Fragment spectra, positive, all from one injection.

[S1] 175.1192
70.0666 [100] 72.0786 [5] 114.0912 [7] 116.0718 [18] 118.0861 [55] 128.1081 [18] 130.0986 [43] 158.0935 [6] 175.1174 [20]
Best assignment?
Ion formula C6H15N4O2+; adduct and structure open. Retention time: 0.3 min.

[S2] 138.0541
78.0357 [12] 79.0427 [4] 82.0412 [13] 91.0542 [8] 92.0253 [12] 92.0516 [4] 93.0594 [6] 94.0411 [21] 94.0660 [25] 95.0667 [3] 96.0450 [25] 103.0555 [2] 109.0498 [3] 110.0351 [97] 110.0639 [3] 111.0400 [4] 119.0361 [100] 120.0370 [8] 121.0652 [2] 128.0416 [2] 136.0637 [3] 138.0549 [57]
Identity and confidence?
By mass alone: 110.0351 C4H4N3O+, 96.0450 C5H6NO+, 94.0660 C6H8N+, 91.0542 C7H7+. Retention time: 0.4 min.

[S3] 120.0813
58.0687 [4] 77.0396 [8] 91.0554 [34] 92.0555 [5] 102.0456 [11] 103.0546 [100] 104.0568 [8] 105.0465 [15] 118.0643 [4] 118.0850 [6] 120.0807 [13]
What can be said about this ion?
Ion formula C8H10N+; adduct and structure open. This scan alone may not settle the call. Retention time: 0.5 min.
Peak formulas, by exact mass: 77.0396 C6H5+ (C2H5N lost) | 91.0554 C7H7+ (CH3N lost) | 103.0546 C8H7+ (NH3 lost) | 120.0807 C8H10N+ (precursor)

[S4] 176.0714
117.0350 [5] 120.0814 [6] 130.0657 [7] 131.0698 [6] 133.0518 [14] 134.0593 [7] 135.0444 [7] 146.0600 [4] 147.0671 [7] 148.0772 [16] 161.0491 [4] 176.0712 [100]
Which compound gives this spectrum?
Best ion formula, uncertain: C10H10NO2+. Possibly formed in the source. Retention time: 0.6 min.

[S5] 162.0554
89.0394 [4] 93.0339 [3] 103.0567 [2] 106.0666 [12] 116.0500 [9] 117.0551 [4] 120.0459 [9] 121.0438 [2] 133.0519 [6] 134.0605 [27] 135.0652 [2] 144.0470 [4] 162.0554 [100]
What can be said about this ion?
Best ion formula, uncertain: C9H8NO2+. Possibly formed in the source. Retention time: 0.7 min.
Peak formulas, by exact mass: 89.0394 C7H5+ (C2H3NO2 lost) | 93.0339 C6H5O+ (C3H3NO lost) | 116.0500 C8H6N+ (CH2O2 lost) | 133.0519 C8H7NO+• | 134.0605 C8H8NO+ (CO lost) | 162.0554 C9H8NO2+ (precursor)

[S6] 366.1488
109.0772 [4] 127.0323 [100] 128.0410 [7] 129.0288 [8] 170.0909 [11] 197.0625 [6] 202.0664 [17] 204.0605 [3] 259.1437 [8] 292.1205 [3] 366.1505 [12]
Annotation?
Ranked ion formulas (unconfirmed): C17H24N3O4S+ (score 0.37, explains 71%). Retention time: 1.3 min.

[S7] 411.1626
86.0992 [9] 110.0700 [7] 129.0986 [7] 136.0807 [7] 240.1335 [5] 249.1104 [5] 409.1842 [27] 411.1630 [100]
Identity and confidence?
Best ion formula, uncertain: C18H28NaO9+. This scan alone may not settle the call. Retention time: 3.2 min.

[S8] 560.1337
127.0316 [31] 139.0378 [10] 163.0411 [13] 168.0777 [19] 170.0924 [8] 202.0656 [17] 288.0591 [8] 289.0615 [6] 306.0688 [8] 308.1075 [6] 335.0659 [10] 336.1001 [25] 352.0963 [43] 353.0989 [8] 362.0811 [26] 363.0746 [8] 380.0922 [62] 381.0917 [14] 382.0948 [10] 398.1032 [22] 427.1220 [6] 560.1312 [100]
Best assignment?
By mass alone: 170.0924 C7H12N3O2+. Retention time: 3.2 min.

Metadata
Source given for the study: food metagenome
Instrument: maXis
Extract: ethanol-water (19:1)
Method: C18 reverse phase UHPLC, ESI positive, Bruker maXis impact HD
Setting: solid material, frozen
Material: Octopus_cooked_NS_as_to_cooking_method
Dataset: GFOP - Food - Beverage - Data set 1
Tags: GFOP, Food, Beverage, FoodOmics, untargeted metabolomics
